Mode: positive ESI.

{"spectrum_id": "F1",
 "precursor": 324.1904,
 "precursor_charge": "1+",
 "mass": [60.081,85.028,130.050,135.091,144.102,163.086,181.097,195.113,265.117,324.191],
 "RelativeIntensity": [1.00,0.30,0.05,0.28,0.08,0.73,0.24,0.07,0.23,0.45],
 "annotation": ["C3H10N+","C4H5O2+","C5H8NO3+","C8H11N2+","C7H14NO2+","C9H11N2O+","C9H13N2O2+","C10H15N2O2+","C13H17N2O4+","C16H26N3O4+ (precursor)"]}
Interpretation: Tentative composition C16H26N3O4+. (p = 0.63). Elutes at 98 s.

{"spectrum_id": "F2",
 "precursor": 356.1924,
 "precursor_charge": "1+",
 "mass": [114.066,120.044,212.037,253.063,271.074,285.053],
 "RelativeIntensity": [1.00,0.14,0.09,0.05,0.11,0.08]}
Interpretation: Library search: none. Candidate ion formulas, none certain: C15H26N5O5+ (66% of fragment height). Small ions: 114.066 C4H8N3O+. Elutes at 106 s.

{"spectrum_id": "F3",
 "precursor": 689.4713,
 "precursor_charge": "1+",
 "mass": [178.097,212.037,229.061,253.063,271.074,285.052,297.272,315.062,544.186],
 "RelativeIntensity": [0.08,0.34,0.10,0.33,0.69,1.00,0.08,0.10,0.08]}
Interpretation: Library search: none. Candidate ion formulas, none certain: C35H71NaO9P+ (94% of fragment height). Elutes at 106 s.

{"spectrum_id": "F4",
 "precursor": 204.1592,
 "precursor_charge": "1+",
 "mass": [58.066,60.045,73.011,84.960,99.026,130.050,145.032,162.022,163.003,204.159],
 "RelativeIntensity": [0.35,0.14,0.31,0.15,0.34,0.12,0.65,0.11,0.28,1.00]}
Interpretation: Tentative composition C10H22NO3+. Much of the strong signal is not assigned to this ion. Elutes at 107 s.

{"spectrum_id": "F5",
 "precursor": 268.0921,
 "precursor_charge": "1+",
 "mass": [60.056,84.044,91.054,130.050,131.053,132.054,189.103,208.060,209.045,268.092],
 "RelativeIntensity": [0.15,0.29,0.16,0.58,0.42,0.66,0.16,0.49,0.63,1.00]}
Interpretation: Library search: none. Formula: undetermined. Small ions: 130.050 C5H8NO3+, 84.044 C4H6NO+. Elutes at 107 s.

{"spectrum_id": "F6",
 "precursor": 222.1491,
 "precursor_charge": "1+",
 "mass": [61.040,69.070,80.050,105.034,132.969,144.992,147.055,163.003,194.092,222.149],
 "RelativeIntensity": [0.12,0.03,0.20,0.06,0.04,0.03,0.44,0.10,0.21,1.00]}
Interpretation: Tentative composition C13H20NO2+. Elutes at 109 s.

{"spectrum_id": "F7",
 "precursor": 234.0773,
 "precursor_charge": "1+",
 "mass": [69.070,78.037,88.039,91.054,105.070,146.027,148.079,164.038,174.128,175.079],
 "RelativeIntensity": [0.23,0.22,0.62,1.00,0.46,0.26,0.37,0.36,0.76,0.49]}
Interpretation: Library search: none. Formula: undetermined. Small ions: 105.070 C8H9+, 91.054 C7H7+, 88.039 C3H6NO2+, 69.070 C5H9+. Elutes at 113 s.

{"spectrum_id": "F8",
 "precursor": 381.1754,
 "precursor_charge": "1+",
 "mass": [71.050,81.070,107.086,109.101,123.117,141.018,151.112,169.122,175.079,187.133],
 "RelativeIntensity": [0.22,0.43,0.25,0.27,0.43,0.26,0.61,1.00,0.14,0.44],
 "annotation": ["C4H7O+","C6H9+","C8H11+","C8H13+","C9H15+","C6H5O4+","C10H15O+","C10H17O2+","","C10H19O3+"]}
Interpretation: Ion C16H29O10+, likely [M+H]+ of C16H28O10; structure open. (p = 0.88). Elutes at 113 s.

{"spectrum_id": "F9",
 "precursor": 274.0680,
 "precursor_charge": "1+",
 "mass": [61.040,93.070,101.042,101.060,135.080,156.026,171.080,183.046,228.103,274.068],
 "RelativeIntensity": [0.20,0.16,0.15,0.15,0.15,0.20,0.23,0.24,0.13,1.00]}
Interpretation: The ion is C12H13NNaO5+. Another ion of the same compound would help confirm this. Elutes at 114 s.

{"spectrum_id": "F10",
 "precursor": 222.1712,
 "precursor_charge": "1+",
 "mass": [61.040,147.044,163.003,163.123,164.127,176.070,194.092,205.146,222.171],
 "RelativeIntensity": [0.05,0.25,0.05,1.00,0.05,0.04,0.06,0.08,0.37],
 "annotation": ["","","","C10H15N2+","","","","C11H17N4+","C11H20N5+ (precursor)"]}
Interpretation: Tentative composition C11H20N5+. The call may need more than this one scan. (p = 0.84). Elutes at 115 s.

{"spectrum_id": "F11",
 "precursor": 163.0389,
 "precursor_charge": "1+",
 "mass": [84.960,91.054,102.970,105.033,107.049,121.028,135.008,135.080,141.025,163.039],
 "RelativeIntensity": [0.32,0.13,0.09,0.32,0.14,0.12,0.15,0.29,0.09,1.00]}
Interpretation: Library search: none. Formula: undetermined. Mass differences fit C2H4 to 135.008, C2H2O to 121.028. Small ions: 107.049 C7H7O+, 91.054 C7H7+. Elutes at 120 s.

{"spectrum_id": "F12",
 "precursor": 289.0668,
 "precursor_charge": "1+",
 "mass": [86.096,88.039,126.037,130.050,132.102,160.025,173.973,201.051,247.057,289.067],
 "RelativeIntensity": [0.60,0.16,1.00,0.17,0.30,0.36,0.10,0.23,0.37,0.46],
 "annotation": ["C5H12N+","C3H6NO2+","C6H8NS+","C5H8NO3+","C6H14NO2+","C6H10NS2+","","C8H13N2S2+","C9H15N2O2S2+","C11H17N2O3S2+ (precursor)"]}
Interpretation: Ion C11H17N2O3S2+, likely [M+H]+ of C11H16N2O3S2; structure open. (p = 0.88). Elutes at 122 s.

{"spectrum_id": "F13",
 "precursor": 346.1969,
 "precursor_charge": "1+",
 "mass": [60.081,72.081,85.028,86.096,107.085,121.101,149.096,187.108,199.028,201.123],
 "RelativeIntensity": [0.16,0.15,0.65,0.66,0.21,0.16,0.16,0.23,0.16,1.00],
 "annotation": ["C3H10N+","C4H10N+","C4H5O2+","C5H12N+","C8H11+","C9H13+","C10H13O+","C8H15N2O3+","","C9H17N2O3+"]}
Interpretation: Tentative composition C15H28N3O6+. (p = 0.83). Elutes at 125 s.
Candidates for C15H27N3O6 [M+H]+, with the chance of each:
  Leu-Asp-Val, CC(C)CC(N)C(=O)NC(CC(=O)O)C(=O)NC(C(=O)O)C(C)C: 19%
  Asp-Ile-Val, CCC(C)C(NC(=O)C(N)CC(=O)O)C(=O)NC(C(=O)O)C(C)C: 11%
  Ile-Asp-Val, CCC(C)C(N)C(=O)NC(CC(=O)O)C(=O)NC(C(=O)O)C(C)C: 9%
  Asp-Leu-Val, CC(C)CC(NC(=O)C(N)CC(=O)O)C(=O)NC(C(=O)O)C(C)C: 7%
  Val-Asp-Ile, CCC(C)C(NC(=O)C(CC(=O)O)NC(=O)C(N)C(C)C)C(=O)O: 4%
  none of these: 50%

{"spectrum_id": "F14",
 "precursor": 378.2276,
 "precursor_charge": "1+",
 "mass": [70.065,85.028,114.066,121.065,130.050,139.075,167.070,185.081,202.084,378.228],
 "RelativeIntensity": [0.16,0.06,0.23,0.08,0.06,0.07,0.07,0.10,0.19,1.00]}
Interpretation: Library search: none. Formula: undetermined. Small ions: 130.050 C5H8NO3+, 121.065 C8H9O+, 114.066 C4H8N3O+, 85.028 C4H5O2+, 70.065 C4H8N+. Elutes at 126 s.

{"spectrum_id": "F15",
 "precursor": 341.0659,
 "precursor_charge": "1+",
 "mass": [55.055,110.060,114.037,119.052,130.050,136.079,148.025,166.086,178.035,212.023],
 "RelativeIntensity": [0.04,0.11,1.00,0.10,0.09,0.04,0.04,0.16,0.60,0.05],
 "annotation": ["C4H7+","C6H8NO+","C5H8NS+","C5H11OS+","C5H8NO3+","C5H14NOS+","C5H10NS2+","C9H12NO2+","C6H12NOS2+","C6H14NOS3+"]}
Interpretation: [M+H]+ of C11H20N2O4S3; best candidate, uncertain: Thujan-3-ol, CC(=O)NC(CSC(S)=NCCCC[S+](C)[O-])C(=O)O. (p = 0.62). Elutes at 127 s.
Candidates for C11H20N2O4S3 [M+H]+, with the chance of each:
  Thujan-3-ol, CC(=O)NC(CSC(S)=NCCCC[S+](C)[O-])C(=O)O: 62%
  none of these: 38%

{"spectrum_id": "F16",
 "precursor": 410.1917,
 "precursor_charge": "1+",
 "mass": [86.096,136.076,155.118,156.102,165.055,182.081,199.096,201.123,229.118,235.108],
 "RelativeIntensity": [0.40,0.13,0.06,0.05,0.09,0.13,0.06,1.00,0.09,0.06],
 "annotation": ["C5H12N+","C8H10NO+","C8H15N2O+","C8H14NO2+","C9H9O3+","C9H12NO3+","C10H15O4+","C9H17N2O3+","C10H17N2O4+","C12H15N2O3+"]}
Interpretation: Tentatively Asp-Ile-Tyr, CCC(C)C(NC(=O)C(N)CC(=O)O)C(=O)NC(Cc1ccc(O)cc1)C(=O)O or a related isomer (C19H27N3O7, [M+H]+). (p = 0.52). Elutes at 131 s.
Candidates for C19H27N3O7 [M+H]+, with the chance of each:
  Asp-Ile-Tyr, CCC(C)C(NC(=O)C(N)CC(=O)O)C(=O)NC(Cc1ccc(O)cc1)C(=O)O: 32%
  Asp-Leu-Tyr, CC(C)CC(NC(=O)C(N)CC(=O)O)C(=O)NC(Cc1ccc(O)cc1)C(=O)O: 8%
  none of these: 60%

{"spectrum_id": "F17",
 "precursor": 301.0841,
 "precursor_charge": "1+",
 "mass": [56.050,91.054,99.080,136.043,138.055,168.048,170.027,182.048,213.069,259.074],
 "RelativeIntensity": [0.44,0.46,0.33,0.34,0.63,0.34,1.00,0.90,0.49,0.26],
 "annotation": ["C3H6N+","C7H7+","C6H11O+","C4H10NO2S+","C7H8NO2+","C8H10NOS+","C7H8NO2S+","C5H12NO4S+","C9H13N2O2S+","C10H15N2O4S+"]}
Interpretation: Ion C12H17N2O5S+, likely [M+H]+ of C12H16N2O5S; structure open. (p = 0.80). Elutes at 141 s.

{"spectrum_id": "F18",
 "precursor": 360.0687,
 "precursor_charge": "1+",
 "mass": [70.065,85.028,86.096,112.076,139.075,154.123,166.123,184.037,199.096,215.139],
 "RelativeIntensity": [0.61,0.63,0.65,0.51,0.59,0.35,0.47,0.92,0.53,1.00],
 "annotation": ["C4H8N+","C4H5O2+","","C6H10NO+","C8H11O2+","","","C9H7NNaO2+","",""]}
Interpretation: Ion C15H15NNaO8+, likely [M+Na]+ of C15H15NO8; structure open. (p = 0.82). Elutes at 145 s.

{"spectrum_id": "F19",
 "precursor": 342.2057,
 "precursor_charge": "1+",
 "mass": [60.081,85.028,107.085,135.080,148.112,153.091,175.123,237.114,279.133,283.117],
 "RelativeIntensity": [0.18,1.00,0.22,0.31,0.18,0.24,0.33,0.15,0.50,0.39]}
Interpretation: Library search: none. Formula: undetermined. Small ions: 148.112 C10H14N+, 135.080 C9H11O+, 107.085 C8H11+, 85.028 C4H5O2+, 60.081 C3H10N+. Elutes at 146 s.

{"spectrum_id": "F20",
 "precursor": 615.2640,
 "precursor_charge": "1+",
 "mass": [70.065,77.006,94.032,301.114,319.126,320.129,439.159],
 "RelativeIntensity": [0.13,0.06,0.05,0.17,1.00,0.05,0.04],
 "annotation": ["C4H8N+","","","","","",""]}
Interpretation: Ion C28H40N4NaO10+, likely [2M+Na]+ of C14H20N2O5; structure open. Another ion of the same compound would help confirm this. (p = 0.81). Elutes at 147 s.

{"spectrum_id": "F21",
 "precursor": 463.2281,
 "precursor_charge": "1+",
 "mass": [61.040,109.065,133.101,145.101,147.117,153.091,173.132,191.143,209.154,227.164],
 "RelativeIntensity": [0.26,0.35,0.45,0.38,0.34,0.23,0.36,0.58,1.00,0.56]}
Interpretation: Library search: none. Candidate ion formulas, none certain: C20H35N2O10+ (100% of fragment height). Assuming C20H35N2O10+: fragment formulas: 227.164 C13H23O3+, 209.154 C13H21O2+, 191.143 C13H19O+, 173.132 C13H17+, 153.091 C9H13O2+, 147.117 C11H15+, 145.101 C11H13+, 133.101 C10H13+, 109.065 C7H9O+. Elutes at 149 s.

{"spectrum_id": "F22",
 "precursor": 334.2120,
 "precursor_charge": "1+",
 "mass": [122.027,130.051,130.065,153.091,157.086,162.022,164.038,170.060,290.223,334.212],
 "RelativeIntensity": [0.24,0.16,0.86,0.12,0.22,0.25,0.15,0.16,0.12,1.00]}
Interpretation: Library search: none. Candidate ion formulas, none certain: C18H28N3O3+ (81% of fragment height). Mass differences fit CO2 to 290.223. Small ions: 157.086 C8H13O3+, 130.065 C9H8N+, 130.051 C5H8NO3+. Elutes at 150 s.

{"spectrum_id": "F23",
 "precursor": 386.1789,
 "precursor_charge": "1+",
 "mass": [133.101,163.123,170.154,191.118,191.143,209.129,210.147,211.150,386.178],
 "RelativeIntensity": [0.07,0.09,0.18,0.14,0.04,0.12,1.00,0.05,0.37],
 "annotation": ["C10H13+","","C10H20NO+","","C13H19O+","","C10H21NNaO2+","","C16H29NNaO8+ (precursor)"]}
Interpretation: Tentative composition C16H29NNaO8+. (p = 0.64). Elutes at 152 s.

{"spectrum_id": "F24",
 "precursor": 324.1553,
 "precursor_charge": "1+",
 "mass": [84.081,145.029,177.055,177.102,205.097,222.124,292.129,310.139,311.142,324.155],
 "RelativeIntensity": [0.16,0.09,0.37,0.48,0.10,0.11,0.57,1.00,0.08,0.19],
 "annotation": ["C5H10N+","C9H5O2+","C10H9O3+","C10H13N2O+","C11H13N2O2+","C11H16N3O2+","C14H18N3O4+","C14H20N3O5+","","C15H22N3O5+ (precursor)"]}
Interpretation: Tentative composition C15H22N3O5+. (p = 0.81). Elutes at 153 s.

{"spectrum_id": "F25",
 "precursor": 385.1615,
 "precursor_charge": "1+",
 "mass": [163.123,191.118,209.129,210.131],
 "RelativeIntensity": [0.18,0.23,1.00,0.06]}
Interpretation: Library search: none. Candidate ion formulas, none certain: C18H21N6O4+ (100% of fragment height); C18H29N2O3S2+ (95% of fragment height). Mass differences fit C6H8O6 to 209.129. Small ions: 163.123 C10H15N2+. Elutes at 154 s.

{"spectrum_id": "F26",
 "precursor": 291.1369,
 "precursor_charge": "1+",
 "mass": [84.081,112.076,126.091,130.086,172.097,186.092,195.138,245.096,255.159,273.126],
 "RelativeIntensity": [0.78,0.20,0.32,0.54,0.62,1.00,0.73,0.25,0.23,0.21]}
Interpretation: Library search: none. Candidate ion formulas, none certain: C12H23N2O4S+ (92% of fragment height). Top candidate: [M+H]+ of C12H22N2O4S. Assuming C12H23N2O4S+: assigned ions: 273.126 C12H21N2O3S+, 245.096 C10H17N2O3S+, 195.138 C12H19O2+, 186.092 C12H12NO+, 172.097 C8H14NO3+, 130.086 C6H12NO2+, 126.091 C7H12NO+, 112.076 C6H10NO+, 84.081 C5H10N+. Mass differences fit H2O to 273.126, C2H6O to 245.096. Elutes at 155 s.

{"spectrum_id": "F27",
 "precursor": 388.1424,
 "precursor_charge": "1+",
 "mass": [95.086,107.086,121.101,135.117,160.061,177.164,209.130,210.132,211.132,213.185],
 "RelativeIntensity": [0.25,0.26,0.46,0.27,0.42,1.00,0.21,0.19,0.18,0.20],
 "annotation": ["C7H11+","C8H11+","C9H13+","C10H15+","C6H10NO4+","C13H21+","","C12H20NS+","C12H19O3+",""]}
Interpretation: Ion C17H26NO7S+, likely [M+H]+ of C17H25NO7S; structure open. A better scan would help confirm this. (p = 0.82). Elutes at 155 s.

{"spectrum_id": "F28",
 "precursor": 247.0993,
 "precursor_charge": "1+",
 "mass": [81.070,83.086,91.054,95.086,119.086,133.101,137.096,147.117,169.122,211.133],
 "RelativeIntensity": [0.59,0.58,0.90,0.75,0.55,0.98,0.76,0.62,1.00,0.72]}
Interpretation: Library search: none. Formula: undetermined. Small ions: 169.122 C10H17O2+, 137.096 C9H13O+, 133.101 C10H13+, 119.086 C9H11+, 95.086 C7H11+, 91.054 C7H7+, 83.086 C6H11+, 81.070 C6H9+. Elutes at 155 s.

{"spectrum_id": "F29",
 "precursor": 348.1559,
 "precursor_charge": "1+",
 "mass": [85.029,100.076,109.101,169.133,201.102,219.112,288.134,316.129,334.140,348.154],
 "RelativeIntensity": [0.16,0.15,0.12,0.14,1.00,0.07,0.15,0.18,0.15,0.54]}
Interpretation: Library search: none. Candidate ion formulas, none certain: C17H22N3O5+ (93% of fragment height). Small ions: 169.133 C9H17N2O+, 109.101 C8H13+, 100.076 C5H10NO+, 85.029 C4H5O2+. Elutes at 156 s.

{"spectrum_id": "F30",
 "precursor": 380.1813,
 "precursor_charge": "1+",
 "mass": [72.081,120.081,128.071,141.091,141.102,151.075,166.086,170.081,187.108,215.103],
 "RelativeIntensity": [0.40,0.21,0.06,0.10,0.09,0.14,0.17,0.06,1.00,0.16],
 "annotation": ["C4H10N+","C8H10N+","C6H10NO2+","C8H13O2+","C7H13N2O+","C9H11O2+","C9H12NO2+","C8H12NO3+","C8H15N2O3+","C9H15N2O4+"]}
Interpretation: Tentatively Asp-Val-Phe, CC(C)C(NC(=O)C(N)CC(=O)O)C(=O)NC(Cc1ccccc1)C(=O)O or a related isomer (C18H25N3O6, [M+H]+). (p = 0.52). Elutes at 157 s.
Candidates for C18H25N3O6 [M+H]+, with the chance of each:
  Asp-Val-Phe, CC(C)C(NC(=O)C(N)CC(=O)O)C(=O)NC(Cc1ccccc1)C(=O)O: 29%
  none of these: 71%

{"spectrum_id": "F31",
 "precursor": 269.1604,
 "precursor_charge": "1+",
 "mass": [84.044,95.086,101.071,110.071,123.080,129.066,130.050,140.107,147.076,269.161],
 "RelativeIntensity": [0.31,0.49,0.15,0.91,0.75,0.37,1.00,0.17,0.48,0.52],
 "annotation": ["C4H6NO+","C7H11+","C4H9N2O+","C5H8N3+","C8H11O+","C5H9N2O2+","C5H8NO3+","C8H14NO+","C5H11N2O3+","C12H21N4O3+ (precursor)"]}
Interpretation: Ion C12H21N4O3+, likely [M+H]+ of C12H20N4O3; structure open. A better scan would help confirm this. (p = 0.80). Elutes at 158 s.

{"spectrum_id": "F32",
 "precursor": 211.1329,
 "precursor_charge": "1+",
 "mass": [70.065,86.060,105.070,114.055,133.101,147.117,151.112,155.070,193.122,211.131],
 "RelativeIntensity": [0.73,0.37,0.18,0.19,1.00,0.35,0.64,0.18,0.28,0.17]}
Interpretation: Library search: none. Formula: undetermined. Mass differences fit H2O to 193.122, C4H8 to 155.070, C2H4O2 to 151.112, CH2O2 + H2O to 147.117. Small ions: 155.070 C8H11O3+, 151.112 C10H15O+, 147.117 C11H15+, 133.101 C10H13+, 105.070 C8H9+. Elutes at 160 s.

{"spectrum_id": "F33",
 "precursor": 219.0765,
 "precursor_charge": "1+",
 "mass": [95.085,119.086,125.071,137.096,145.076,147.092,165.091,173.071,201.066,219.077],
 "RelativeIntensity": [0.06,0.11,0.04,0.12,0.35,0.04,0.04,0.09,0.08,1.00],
 "annotation": ["","C9H11+","","","C9H9N2+","C9H11N2+","","C10H9N2O+","C11H9N2O2+","C11H11N2O3+ (precursor)"]}
Interpretation: Ion C11H11N2O3+, likely [M+H]+ of C11H10N2O3; structure open. (p = 0.74). Elutes at 160 s.

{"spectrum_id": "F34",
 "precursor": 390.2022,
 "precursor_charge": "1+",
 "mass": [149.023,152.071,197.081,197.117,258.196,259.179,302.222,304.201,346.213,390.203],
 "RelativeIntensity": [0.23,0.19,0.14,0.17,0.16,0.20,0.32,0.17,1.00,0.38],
 "annotation": ["C8H5O3+","C8H10NO2+","C10H13O4+","C11H17O3+","C16H24N3+","C16H23N2O+","C18H28N3O+","C17H26N3O2+","C19H28N3O3+","C20H28N3O5+ (precursor)"]}
Interpretation: Ion C20H28N3O5+, likely [M+H]+ of C20H27N3O5; structure open. (p = 0.82). Elutes at 161 s.

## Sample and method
Organism or sample type: Homo sapiens
Instrument: Q Exactive
Method: C18 RP-UHPLC, positive mode, Q Exactive
Material: urine
Project: IIN - Seed Urine Data
Repository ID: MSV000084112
